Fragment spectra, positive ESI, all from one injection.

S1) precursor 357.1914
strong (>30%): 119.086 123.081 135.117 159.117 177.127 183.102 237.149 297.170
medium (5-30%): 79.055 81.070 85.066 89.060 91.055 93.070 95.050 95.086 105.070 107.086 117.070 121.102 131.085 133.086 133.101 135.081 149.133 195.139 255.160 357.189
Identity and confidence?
By mass alone: 159.117 C12H15+, 149.133 C11H17+, 135.117 C10H15+, 135.081 C9H11O+, 131.085 C10H11+, 123.081 C8H11O+, 121.102 C9H13+, 119.086 C9H11+, 117.070 C9H9+, 107.086 C8H11+, 105.070 C8H9+, 93.070 C7H9+, 91.055 C7H7+, 89.060 C4H9O2+, 81.070 C6H9+. Commonly read as 91.055 (benzyl or tropylium), though other structures fit. Retention time: 5.0 min.

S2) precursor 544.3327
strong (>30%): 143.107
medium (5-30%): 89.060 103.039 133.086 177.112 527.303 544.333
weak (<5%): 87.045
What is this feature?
By mass alone: 143.107 C8H15O2+, 103.039 C4H7O3+, 89.060 C4H9O2+. Retention time: 5.0 min.

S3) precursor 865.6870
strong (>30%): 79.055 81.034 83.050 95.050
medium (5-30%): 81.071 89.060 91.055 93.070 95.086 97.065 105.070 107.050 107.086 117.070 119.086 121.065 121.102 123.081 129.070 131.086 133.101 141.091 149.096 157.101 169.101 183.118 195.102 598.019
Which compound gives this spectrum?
By mass alone: 169.101 C13H13+, 157.101 C12H13+, 149.096 C10H13O+, 141.091 C8H13O2+, 131.086 C10H11+, 129.070 C10H9+, 123.081 C8H11O+, 121.102 C9H13+, 121.065 C8H9O+, 119.086 C9H11+, 117.070 C9H9+, 107.086 C8H11+, 107.050 C7H7O+, 105.070 C8H9+, 97.065 C6H9O+, 95.086 C7H11+, 95.050 C6H7O+, 93.070 C7H9+, 91.055 C7H7+, 89.060 C4H9O2+, 83.050 C5H7O+, 81.071 C6H9+, 81.034 C5H5O+, 79.055 C6H7+. Commonly read as 91.055 (benzyl or tropylium), though other structures fit. Retention time: 4.9 min.

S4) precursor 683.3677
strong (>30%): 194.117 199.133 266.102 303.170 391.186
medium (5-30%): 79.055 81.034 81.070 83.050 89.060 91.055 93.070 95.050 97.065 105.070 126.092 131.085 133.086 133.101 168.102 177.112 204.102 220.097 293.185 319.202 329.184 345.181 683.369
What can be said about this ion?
By mass alone: 131.085 C10H11+, 126.092 C7H12NO+, 105.070 C8H9+, 97.065 C6H9O+, 95.050 C6H7O+, 93.070 C7H9+, 91.055 C7H7+, 89.060 C4H9O2+, 83.050 C5H7O+, 81.070 C6H9+, 81.034 C5H5O+, 79.055 C6H7+. Retention time: 4.8 min.

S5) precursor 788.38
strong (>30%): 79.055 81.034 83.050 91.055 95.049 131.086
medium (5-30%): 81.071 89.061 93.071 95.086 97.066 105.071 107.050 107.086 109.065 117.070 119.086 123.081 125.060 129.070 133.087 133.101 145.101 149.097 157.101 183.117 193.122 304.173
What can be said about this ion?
By mass alone: 157.101 C12H13+, 145.101 C11H13+, 131.086 C10H11+, 129.070 C10H9+, 125.060 C7H9O2+, 123.081 C8H11O+, 119.086 C9H11+, 117.070 C9H9+, 109.065 C7H9O+, 107.086 C8H11+, 107.050 C7H7O+, 97.066 C6H9O+, 95.049 C6H7O+, 83.050 C5H7O+, 81.034 C5H5O+, 79.055 C6H7+. Retention time: 4.8 min.

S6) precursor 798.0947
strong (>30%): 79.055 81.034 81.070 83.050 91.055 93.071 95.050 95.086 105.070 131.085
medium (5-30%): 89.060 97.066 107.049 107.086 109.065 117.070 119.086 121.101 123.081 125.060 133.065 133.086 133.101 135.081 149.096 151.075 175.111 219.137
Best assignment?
By mass alone: 149.096 C10H13O+, 135.081 C9H11O+, 131.085 C10H11+, 125.060 C7H9O2+, 123.081 C8H11O+, 121.101 C9H13+, 119.086 C9H11+, 117.070 C9H9+, 109.065 C7H9O+, 107.086 C8H11+, 107.049 C7H7O+, 105.070 C8H9+, 95.086 C7H11+, 95.050 C6H7O+, 93.071 C7H9+, 91.055 C7H7+, 89.060 C4H9O2+, 83.050 C5H7O+, 81.070 C6H9+, 81.034 C5H5O+, 79.055 C6H7+. Commonly read as 91.055 (benzyl or tropylium), 89.060 (polyethylene glycol unit), though other structures fit. Retention time: 4.9 min.

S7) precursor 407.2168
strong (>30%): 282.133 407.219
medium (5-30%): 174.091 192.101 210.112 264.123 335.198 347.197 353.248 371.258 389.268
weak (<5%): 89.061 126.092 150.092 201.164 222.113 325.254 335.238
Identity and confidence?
By mass alone: 150.092 C9H12NO+, 126.092 C7H12NO+. Retention time: 4.9 min.

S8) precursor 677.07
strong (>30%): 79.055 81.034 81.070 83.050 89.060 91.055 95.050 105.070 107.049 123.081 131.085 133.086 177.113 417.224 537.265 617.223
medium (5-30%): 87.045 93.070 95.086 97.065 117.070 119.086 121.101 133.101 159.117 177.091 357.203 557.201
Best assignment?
By mass alone: 159.117 C12H15+, 131.085 C10H11+, 123.081 C8H11O+, 121.101 C9H13+, 119.086 C9H11+, 117.070 C9H9+, 107.049 C7H7O+, 105.070 C8H9+, 97.065 C6H9O+, 95.086 C7H11+, 95.050 C6H7O+, 93.070 C7H9+, 91.055 C7H7+, 89.060 C4H9O2+, 87.045 C4H7O2+, 83.050 C5H7O+, 81.070 C6H9+, 81.034 C5H5O+, 79.055 C6H7+. Commonly read as 91.055 (benzyl or tropylium), 89.060 (polyethylene glycol unit), though other structures fit. Retention time: 4.8 min.

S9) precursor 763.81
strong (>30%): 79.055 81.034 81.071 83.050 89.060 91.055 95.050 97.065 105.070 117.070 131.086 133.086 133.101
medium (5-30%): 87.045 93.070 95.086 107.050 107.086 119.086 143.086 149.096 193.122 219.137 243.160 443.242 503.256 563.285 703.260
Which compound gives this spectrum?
By mass alone: 143.086 C11H11+, 131.086 C10H11+, 119.086 C9H11+, 117.070 C9H9+, 107.086 C8H11+, 107.050 C7H7O+, 105.070 C8H9+, 97.065 C6H9O+, 95.086 C7H11+, 95.050 C6H7O+, 93.070 C7H9+, 91.055 C7H7+, 89.060 C4H9O2+, 87.045 C4H7O2+, 83.050 C5H7O+, 81.071 C6H9+, 81.034 C5H5O+, 79.055 C6H7+. Commonly read as 91.055 (benzyl or tropylium), 89.060 (polyethylene glycol unit), though other structures fit. Retention time: 5.0 min.

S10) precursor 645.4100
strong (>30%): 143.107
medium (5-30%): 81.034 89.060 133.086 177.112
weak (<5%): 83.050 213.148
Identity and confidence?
By mass alone: 143.107 C8H15O2+, 89.060 C4H9O2+, 81.034 C5H5O+. Commonly read as 89.060 (polyethylene glycol unit), though other structures fit. Retention time: 5.0 min.

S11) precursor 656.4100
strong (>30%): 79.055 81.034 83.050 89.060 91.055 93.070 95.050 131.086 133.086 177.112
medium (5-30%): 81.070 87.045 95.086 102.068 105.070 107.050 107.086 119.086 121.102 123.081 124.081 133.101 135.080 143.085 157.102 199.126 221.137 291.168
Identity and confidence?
By mass alone: 157.102 C12H13+, 143.085 C11H11+, 135.080 C9H11O+, 131.086 C10H11+, 123.081 C8H11O+, 121.102 C9H13+, 119.086 C9H11+, 107.086 C8H11+, 107.050 C7H7O+, 105.070 C8H9+, 95.086 C7H11+, 95.050 C6H7O+, 93.070 C7H9+, 91.055 C7H7+, 89.060 C4H9O2+, 87.045 C4H7O2+, 83.050 C5H7O+, 81.070 C6H9+, 81.034 C5H5O+, 79.055 C6H7+. Commonly read as 91.055 (benzyl or tropylium), 89.060 (polyethylene glycol unit), though other structures fit. Retention time: 4.8 min.

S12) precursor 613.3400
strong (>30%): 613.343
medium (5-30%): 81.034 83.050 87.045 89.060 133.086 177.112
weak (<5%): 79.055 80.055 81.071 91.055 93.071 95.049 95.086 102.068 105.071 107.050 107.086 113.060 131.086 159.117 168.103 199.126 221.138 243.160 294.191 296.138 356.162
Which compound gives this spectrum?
By mass alone: 159.117 C12H15+, 131.086 C10H11+, 113.060 C6H9O2+, 107.086 C8H11+, 107.050 C7H7O+, 105.071 C8H9+, 95.086 C7H11+, 95.049 C6H7O+, 93.071 C7H9+, 89.060 C4H9O2+, 87.045 C4H7O2+, 83.050 C5H7O+, 79.055 C6H7+. Commonly read as 89.060 (polyethylene glycol unit), though other structures fit. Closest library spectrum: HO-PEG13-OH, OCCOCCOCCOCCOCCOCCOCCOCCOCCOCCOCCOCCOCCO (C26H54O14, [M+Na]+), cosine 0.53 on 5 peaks; too weak to name it. Retention time: 4.9 min.

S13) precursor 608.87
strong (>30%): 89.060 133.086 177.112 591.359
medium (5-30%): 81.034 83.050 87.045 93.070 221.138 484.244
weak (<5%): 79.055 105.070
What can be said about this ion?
By mass alone: 93.070 C7H9+, 89.060 C4H9O2+, 87.045 C4H7O2+, 81.034 C5H5O+. Commonly read as 89.060 (polyethylene glycol unit), though other structures fit. Retention time: 5.0 min.

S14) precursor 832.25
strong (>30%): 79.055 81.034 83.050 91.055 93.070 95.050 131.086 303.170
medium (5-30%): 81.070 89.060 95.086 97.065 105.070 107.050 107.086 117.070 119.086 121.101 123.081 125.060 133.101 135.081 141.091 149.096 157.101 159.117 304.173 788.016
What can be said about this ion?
By mass alone: 159.117 C12H15+, 157.101 C12H13+, 149.096 C10H13O+, 141.091 C8H13O2+, 135.081 C9H11O+, 131.086 C10H11+, 125.060 C7H9O2+, 123.081 C8H11O+, 121.101 C9H13+, 119.086 C9H11+, 117.070 C9H9+, 107.086 C8H11+, 107.050 C7H7O+, 105.070 C8H9+, 97.065 C6H9O+, 95.086 C7H11+, 95.050 C6H7O+, 93.070 C7H9+, 91.055 C7H7+, 89.060 C4H9O2+, 83.050 C5H7O+, 81.070 C6H9+, 81.034 C5H5O+, 79.055 C6H7+. Commonly read as 91.055 (benzyl or tropylium), though other structures fit. Retention time: 4.9 min.

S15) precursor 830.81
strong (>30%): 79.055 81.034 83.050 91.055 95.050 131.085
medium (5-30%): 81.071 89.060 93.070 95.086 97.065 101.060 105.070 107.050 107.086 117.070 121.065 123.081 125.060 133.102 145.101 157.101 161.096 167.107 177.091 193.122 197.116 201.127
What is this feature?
By mass alone: 157.101 C12H13+, 145.101 C11H13+, 131.085 C10H11+, 125.060 C7H9O2+, 123.081 C8H11O+, 121.065 C8H9O+, 117.070 C9H9+, 107.086 C8H11+, 107.050 C7H7O+, 105.070 C8H9+, 101.060 C5H9O2+, 97.065 C6H9O+, 95.086 C7H11+, 95.050 C6H7O+, 93.070 C7H9+, 91.055 C7H7+, 89.060 C4H9O2+, 83.050 C5H7O+, 81.071 C6H9+, 81.034 C5H5O+, 79.055 C6H7+. Commonly read as 91.055 (benzyl or tropylium), 89.060 (polyethylene glycol unit), though other structures fit. Retention time: 4.9 min.

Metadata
Organism or sample type: Homo sapiens
Instrument: Q Exactive
Method: Q Exactive
Material: feces
Study: AMG SeedGrant
Accession: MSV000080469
